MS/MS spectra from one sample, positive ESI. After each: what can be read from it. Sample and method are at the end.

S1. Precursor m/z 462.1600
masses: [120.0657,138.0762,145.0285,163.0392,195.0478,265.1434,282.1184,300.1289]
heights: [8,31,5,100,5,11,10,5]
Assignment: Low-mass fragments fit 120.0657 C4H10NO3+. Candidate ion formulas, none certain: C19H28NO12+ (score 0.49, explains 85%). It comes off at 1.5 min.

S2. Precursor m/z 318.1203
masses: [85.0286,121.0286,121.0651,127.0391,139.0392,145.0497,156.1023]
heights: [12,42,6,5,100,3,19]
ion: ["C4H5O2+","C7H5O2+","C8H9O+","C6H7O3+","C7H7O3+",null,"C8H14NO2+"]
Assignment: Tentatively Benzoic acid + 1O, O-Hex, O=C(O)c1ccc(OC2OC(CO)C(O)C(O)C2O)cc1 or a related isomer (C13H16O8, [M+NH4]+). Confidence 0.62. It comes off at 1.5 min.
Chance of each structure for C13H16O8 [M+NH4]+: Benzoic acid + 1O, O-Hex, O=C(O)c1ccc(OC2OC(CO)C(O)C(O)C2O)cc1 0.14 | glucosyl salicylate, O=C(OC1OC(CO)C(O)C(O)C1O)c1ccccc1O 0.04 | 1-(4-Hydroxybenzoyl)glucose, O=C(OC1OC(CO)C(O)C(O)C1O)c1ccc(O)cc1 0.04 | none of these 0.78

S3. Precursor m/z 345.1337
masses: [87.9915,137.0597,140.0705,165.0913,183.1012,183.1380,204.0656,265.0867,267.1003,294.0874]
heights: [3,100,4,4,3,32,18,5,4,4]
ion: [null,"C8H9O2+",null,null,null,null,null,"C17H13O3+",null,null]
Assignment: Tentative composition C19H21O6+. Another ion of the same compound would help confirm this. Confidence 0.83. It comes off at 2.1 min.

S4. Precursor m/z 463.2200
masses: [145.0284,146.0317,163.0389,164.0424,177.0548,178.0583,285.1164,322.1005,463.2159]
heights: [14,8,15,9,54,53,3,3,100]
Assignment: Unassigned. It comes off at 2.2 min.

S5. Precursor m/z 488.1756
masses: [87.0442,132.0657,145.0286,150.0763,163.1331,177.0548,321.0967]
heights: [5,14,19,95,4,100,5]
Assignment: Low-mass fragments fit 150.0763 C5H12NO4+, 132.0657 C5H10NO3+. Candidate ion formulas, none certain: C21H30NO12+ (score 0.45, explains 94%); C25H30NO7S+ (score 0.12, explains 98%). It comes off at 2.2 min.

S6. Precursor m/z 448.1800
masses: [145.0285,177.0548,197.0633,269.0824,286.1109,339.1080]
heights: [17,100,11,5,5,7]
ion: ["C9H5O2+","C10H9O3+",null,null,null,"C16H19O8+"]
Assignment: Tentatively Regaloside F, COc1cc(C=CC(=O)OCC(O)COC2OC(CO)C(O)C(O)C2O)ccc1O or a related isomer (C19H26O11, [M+NH4]+). Confidence 0.52. It comes off at 2.3 min.
Chance of each structure for C19H26O11 [M+NH4]+: Regaloside F, COc1cc(C=CC(=O)OCC(O)COC2OC(CO)C(O)C(O)C2O)ccc1O 0.07 | COc1cc(C=CC(=O)OCC2OC(OCC(O)CO)C(O)C(O)C2O)ccc1O (in silico) 0.03 | none of these 0.90

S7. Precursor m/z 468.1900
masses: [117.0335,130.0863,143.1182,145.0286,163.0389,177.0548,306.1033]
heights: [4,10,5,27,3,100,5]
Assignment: Candidate ion formulas, none certain: C21H31N3O7P+ (score 0.56, explains 93%). If right, neutral C21H30N3O7P, [M+H]+. If C21H31N3O7P+: assigned ions: 177.0548 C10H9O3+, 145.0286 C9H5O2+, 143.1182 C7H15N2O+, 130.0863 C6H12NO2+. It comes off at 2.4 min.

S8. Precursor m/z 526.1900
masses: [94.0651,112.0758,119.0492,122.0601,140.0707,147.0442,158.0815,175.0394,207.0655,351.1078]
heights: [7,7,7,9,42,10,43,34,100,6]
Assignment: Low-mass fragments fit 158.0815 C7H12NO3+, 140.0707 C7H10NO2+, 122.0601 C7H8NO+, 112.0758 C6H10NO+, 94.0651 C6H8N+. Candidate ion formulas, none certain: C28H32NO7S+ (score 0.23, explains 94%); C22H33NNaO12+ (score 0.16, explains 98%). It comes off at 2.4 min.

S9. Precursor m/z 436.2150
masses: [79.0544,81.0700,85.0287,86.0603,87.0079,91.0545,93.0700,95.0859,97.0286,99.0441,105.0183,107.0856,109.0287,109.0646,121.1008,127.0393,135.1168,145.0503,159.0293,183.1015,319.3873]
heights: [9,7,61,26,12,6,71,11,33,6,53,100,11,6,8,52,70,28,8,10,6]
ion: ["C6H7+","C6H9+","C4H5O2+","C4H8NO+","C3H3O3+","C7H7+","C7H9+","C7H11+","C5H5O2+","C5H7O2+","C3H5O4+","C8H11+","C6H5O2+","C7H9O+","C9H13+","C6H7O3+","C10H15+","C6H9O4+","C6H7O5+","C10H15O3+",null]
Assignment: Tentative composition C17H35NNaO10+. Another ion of the same compound would help confirm this. Confidence 0.85. It comes off at 2.5 min.

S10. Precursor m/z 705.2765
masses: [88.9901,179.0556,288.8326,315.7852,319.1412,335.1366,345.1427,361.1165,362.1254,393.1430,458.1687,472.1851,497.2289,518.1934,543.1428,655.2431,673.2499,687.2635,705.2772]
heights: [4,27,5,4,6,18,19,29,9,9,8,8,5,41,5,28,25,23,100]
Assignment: Neutral losses: CH4O to 673.2499. Candidate ion formulas, none certain: C36H41N4O11+ (score 0.12, explains 83%). It comes off at 2.6 min.

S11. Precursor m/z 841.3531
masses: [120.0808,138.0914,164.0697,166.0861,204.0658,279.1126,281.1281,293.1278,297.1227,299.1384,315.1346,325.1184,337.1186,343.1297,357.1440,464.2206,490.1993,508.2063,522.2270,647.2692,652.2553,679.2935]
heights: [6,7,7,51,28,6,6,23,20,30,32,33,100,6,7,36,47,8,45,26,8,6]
ion: ["C8H10N+","C8H12NO+",null,"C9H12NO2+","C11H10NO3+","C17H15N2O2+","C17H17N2O2+","C18H17N2O2+","C17H17N2O3+","C17H19N2O3+","C17H19N2O4+","C18H17N2O4+","C19H17N2O4+","C18H19N2O5+","C19H21N2O5+",null,null,null,"C33H32NO5+",null,"C38H38NO9+",null]
Assignment: Tentatively COC(=O)C1C(=O)c2c([nH]c(Cc3[nH]c(C=O)c(C)c3CCOC3OC(CO)C(O)C(O)C3O)c2C)C1c1[nH]c(CC2NC(=O)C(C(O)CO)=C2C)c(C)c1CCC(=O)O or a related isomer (C41H52N4O15, [M+H]+). Confidence 0.51. It comes off at 2.6 min.
Chance of each structure for C41H52N4O15 [M+H]+: COC(=O)C1C(=O)c2c([nH]c(Cc3[nH]c(C=O)c(C)c3CCOC3OC(CO)C(O)C(O)C3O)c2C)C1c1[nH]c(CC2NC(=O)C(C(O)CO)=C2C)c(C)c1CCC(=O)O 0.51 | COC(=O)C1C(=O)c2c([nH]c(Cc3[nH]c(C=O)c(C)c3CCO)c2C)C1c1[nH]c(CC2NC(=O)C(C(O)CO)=C2C)c(C)c1CCC(=O)OC1OC(CO)C(O)C(O)C1O (in silico) 0.03 | none of these 0.46

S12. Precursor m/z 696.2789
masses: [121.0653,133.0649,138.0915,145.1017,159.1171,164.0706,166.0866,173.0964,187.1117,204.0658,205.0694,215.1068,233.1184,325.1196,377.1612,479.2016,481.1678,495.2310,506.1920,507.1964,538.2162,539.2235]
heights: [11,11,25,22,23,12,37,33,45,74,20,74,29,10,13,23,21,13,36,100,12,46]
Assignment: Low-mass fragments fit 159.1171 C12H15+, 145.1017 C11H13+, 138.0915 C8H12NO+, 121.0653 C8H9O+. It comes off at 2.6 min.

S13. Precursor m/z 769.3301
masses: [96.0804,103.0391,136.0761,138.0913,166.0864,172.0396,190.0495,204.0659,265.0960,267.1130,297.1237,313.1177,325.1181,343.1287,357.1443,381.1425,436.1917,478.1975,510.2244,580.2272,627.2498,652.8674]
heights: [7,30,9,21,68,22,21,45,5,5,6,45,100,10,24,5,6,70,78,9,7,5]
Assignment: Low-mass fragments fit 138.0913 C8H12NO+, 136.0761 C8H10NO+, 103.0391 C4H7O3+, 96.0804 C6H10N+. It comes off at 2.8 min.

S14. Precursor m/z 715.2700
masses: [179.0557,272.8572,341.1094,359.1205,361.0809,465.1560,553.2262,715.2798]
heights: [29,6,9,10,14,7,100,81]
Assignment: Candidate ion formulas, none certain: C28H48N2O17P+ (score 0.11, explains 92%). It comes off at 2.9 min.

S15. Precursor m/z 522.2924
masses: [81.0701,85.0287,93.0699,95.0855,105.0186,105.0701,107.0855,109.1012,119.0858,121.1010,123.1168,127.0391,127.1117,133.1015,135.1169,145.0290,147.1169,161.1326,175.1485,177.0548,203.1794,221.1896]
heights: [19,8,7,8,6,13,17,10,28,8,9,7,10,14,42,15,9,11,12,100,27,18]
ion: ["C6H9+","C4H5O2+","C7H9+","C7H11+","C3H5O4+","C8H9+","C8H11+","C8H13+","C9H11+","C9H13+","C9H15+","C6H7O3+","C8H15O+","C10H13+","C10H15+","C9H5O2+","C11H15+","C12H17+","C13H19+","C10H9O3+","C15H23+","C15H25O+"]
Assignment: Ion C24H44NO11+, likely [M+NH4]+ of C24H40O11; structure open. Confidence 0.90. It comes off at 3.0 min.

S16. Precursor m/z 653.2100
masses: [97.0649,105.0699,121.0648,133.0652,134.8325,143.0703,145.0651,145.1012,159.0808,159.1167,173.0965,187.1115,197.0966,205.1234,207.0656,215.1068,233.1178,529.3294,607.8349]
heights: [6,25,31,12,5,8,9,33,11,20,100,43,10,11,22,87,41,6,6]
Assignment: Candidate ion formulas, none certain: C30H37O16+ (score 0.58, explains 92%). If right, neutral C30H36O16, [M+H]+. If C30H37O16+: assigned ions: 233.1178 C14H17O3+, 215.1068 C14H15O2+, 207.0656 C11H11O4+, 205.1234 C13H17O2+, 197.0966 C14H13O+, 187.1115 C13H15O+, 173.0965 C12H13O+, 159.1167 C12H15+, 159.0808 C11H11O+, 145.1012 C11H13+, 145.0651 C10H9O+, 143.0703 C7H11O3+, 133.0652 C9H9O+, 121.0648 C8H9O+, 105.0699 C8H9+, 97.0649 C6H9O+. It comes off at 3.4 min.

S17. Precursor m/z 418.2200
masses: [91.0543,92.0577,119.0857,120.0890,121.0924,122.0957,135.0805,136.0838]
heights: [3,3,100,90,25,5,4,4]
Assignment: Low-mass fragments fit 119.0857 C9H11+. Candidate ion formulas, none certain: C19H36N3O3S2+ (score 0.09, explains 74%). It comes off at 4.8 min.

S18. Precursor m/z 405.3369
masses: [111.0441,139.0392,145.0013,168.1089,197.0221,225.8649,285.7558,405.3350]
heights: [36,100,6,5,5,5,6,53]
ion: ["C6H7O2+","C7H7O3+",null,null,null,null,null,"C26H45O3+ (precursor)"]
Assignment: Tentative composition C26H45O3+. Confidence 0.74. It comes off at 5.8 min.
Chance of each structure for C26H44O3 [M+H]+: CC(=CCc1ccc(O)c(O)c1O)CCCC(C)CCCC(C)CCCC(C)C 0.22 | CC(C)CCCC(C)CCCC(C)CCCC1(C)CCc2c(O)cc(O)cc2O1 0.09 | 2-(3,7,11,15-tetramethylhexadec-2-enyl)benzene-1,3,5-triol, CC(=CCc1c(O)cc(O)cc1O)CCCC(C)CCCC(C)CCCC(C)C 0.09 | CC(C)CCCC(C)CCCC(C)CCCC1(C)CCc2ccc(O)c(O)c2O1 0.08 | none of these 0.52

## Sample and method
Sample origin: Cucumis melo
MS platform: Q Exactive
Treatment: Pseudomonas 1606 and 3610 together
Material: leaf 4
Study: bacterized plants
